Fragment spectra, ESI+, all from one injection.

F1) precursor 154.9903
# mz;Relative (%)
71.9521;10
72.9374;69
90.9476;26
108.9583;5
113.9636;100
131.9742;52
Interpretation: Likely inorganic or metal-containing ion. Retention time: 227 s.

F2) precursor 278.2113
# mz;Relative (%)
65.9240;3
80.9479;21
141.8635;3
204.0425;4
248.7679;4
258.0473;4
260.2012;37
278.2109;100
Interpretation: Likely formula C17H27NO2 ([M+H]+, ion C17H28NO2+). Retention time: 227 s.
Peaks:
260.2012 C17H26NO+
278.2109 C17H28NO2+ (precursor)

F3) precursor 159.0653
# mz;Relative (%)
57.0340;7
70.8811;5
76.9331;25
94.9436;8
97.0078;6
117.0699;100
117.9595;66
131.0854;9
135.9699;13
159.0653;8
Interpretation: Likely inorganic or metal-containing ion. This scan alone may not settle the call. Retention time: 228 s.

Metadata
Organism or sample type: Homo sapiens
Instrument: Q Exactive
Sample: sampling clock time: 8:05; material: blood plasma; extract: methanol-water (4:1); method: C18 positive mode Q Exactive; clinical group: healthy baseline; time: Visit2
Title: ONR Primary - Human-Plasma
